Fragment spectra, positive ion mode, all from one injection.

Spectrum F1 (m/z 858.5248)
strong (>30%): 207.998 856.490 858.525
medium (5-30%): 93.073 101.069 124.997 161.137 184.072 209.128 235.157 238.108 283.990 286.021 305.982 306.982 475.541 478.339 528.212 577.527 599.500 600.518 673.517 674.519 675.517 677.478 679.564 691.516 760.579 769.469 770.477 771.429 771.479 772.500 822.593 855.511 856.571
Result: A weak lead: PS 40:6, C46H78NO10P, [M+Na]+. This scan alone may not settle the call. RT = 678 s.
Peak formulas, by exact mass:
- 207.998: C3H8NNaO6P+
- 238.108: C12H16NO4+
- 528.212: C26H36NNaO7P+
- 858.525: C46H78NNaO10P+ precursor

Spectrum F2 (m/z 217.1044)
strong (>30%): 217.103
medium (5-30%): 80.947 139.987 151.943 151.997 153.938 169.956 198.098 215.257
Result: Reads as inorganic or metal-containing ion. This scan alone may not settle the call. RT = 681 s

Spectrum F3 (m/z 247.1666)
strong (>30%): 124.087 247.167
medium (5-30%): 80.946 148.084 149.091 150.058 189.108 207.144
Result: Best ion formula, uncertain: C12H19N6+. This scan alone may not settle the call. RT = 683 s.
Peak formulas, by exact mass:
- 124.087: C6H10N3+
- 247.167: C12H19N6+ precursor

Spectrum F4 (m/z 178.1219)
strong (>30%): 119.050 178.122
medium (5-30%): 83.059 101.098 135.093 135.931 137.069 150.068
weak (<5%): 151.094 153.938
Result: Best ion formula, uncertain: C11H16NO+. RT = 691 s

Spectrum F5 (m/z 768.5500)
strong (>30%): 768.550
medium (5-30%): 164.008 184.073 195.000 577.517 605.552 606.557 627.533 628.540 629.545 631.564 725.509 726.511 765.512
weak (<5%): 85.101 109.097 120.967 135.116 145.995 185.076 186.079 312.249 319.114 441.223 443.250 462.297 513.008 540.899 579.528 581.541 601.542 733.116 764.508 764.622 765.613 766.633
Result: Best ion formula, uncertain: C41H80NNaO8P+. Likely class: Glycerophospholipids. RT = 695 s.
Peak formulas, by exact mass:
- 85.101: C6H13+
- 120.967: C2H2O4P+
- 135.116: C10H15+
- 164.008: C2H8NNaO4P+
- 312.249: C16H35NNaO3+
- 605.552: C39H73O4+
- 627.533: C39H72NaO4+
- 629.545: C39H74NaO4+
- 631.564: C39H76NaO4+
- 725.509: C39H75NaO8P+
- 768.550: C41H80NNaO8P+ precursor

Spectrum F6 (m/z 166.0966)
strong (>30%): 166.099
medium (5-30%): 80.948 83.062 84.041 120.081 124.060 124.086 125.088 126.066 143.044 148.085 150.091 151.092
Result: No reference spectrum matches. Formula: undetermined. Losses from the precursor: C2H2O to 124.086. RT = 696 s

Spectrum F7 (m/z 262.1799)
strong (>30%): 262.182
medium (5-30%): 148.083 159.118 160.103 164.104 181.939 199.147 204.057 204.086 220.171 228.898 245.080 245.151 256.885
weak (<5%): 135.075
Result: Best ion formula, uncertain: C16H24NO2+. RT = 697 s

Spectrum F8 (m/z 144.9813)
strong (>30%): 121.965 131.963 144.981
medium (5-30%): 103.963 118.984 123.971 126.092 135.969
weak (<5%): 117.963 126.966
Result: Reads as inorganic or metal-containing ion. RT = 698 s

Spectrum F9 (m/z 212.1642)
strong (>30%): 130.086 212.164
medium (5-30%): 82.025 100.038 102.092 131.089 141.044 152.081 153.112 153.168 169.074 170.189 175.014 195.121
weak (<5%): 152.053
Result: Ion C12H22NO2+, likely [M+H]+ of C12H21NO2; structure open. This scan alone may not settle the call. RT = 707 s.
Peak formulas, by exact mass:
- 100.038: C4H6NO2+
- 102.092: C5H12NO+
- 130.086: C6H12NO2+
- 212.164: C12H22NO2+ precursor
Ranked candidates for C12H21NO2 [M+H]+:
- 0.15 cyclohexyl piperidine-2-carboxylate, O=C(OC1CCCCC1)C1CCCCN1
- 0.06 1-cyclohexylpiperidine-2-carboxylic acid, O=C(O)C1CCCCN1C1CCCCC1
- 0.79 other

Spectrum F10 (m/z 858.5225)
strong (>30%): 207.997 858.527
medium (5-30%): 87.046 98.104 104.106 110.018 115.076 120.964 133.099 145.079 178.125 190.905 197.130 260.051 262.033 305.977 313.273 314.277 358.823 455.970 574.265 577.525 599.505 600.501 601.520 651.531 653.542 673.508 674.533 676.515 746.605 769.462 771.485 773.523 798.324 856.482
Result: A weak lead: PS 40:6, C46H78NO10P, [M+Na]+. This ion alone may not settle the call. RT = 710 s.
Peak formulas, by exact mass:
- 104.106: C5H14NO+
- 115.076: C6H11O2+
- 207.997: C3H8NNaO6P+
- 313.273: C19H37O3+
- 858.527: C46H78NNaO10P+ precursor

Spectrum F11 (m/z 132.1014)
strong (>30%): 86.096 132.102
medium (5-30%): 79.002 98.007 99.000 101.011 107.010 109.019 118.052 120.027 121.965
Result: Ion C6H14NO2+, likely [M+H]+ of C6H13NO2; structure open. RT = 711 s

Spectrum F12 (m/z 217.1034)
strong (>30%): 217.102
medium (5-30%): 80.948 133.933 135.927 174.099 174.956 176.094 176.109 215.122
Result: Reads as inorganic or metal-containing ion. This scan alone may not settle the call. RT = 718 s

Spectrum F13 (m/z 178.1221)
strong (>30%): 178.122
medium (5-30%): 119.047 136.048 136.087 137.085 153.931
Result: Best ion formula, uncertain: C11H16NO+. RT = 723 s

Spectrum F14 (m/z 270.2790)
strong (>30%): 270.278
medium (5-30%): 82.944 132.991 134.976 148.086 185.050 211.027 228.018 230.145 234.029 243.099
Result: Best ion formula, uncertain: C17H36NO+. This scan alone may not settle the call. RT = 723 s

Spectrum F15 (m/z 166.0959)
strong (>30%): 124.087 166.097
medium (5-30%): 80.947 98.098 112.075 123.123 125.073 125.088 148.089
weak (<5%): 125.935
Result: Ion C8H12N3O+, likely [M+H]+ of C8H11N3O; structure open. This scan alone may not settle the call. RT = 728 s.
Peak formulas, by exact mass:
- 112.075: C6H10NO+
- 124.087: C6H10N3+
- 166.097: C8H12N3O+ precursor

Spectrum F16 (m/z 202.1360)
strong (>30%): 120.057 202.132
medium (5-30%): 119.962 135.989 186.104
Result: Best ion formula, uncertain: C11H21ClN+. RT = 730 s.
Peak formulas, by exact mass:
- 120.057: C5H11ClN+
- 186.104: C10H17ClN+

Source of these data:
Instrument: maXis
Run type: blank
Data set: CalTech murine model autism study
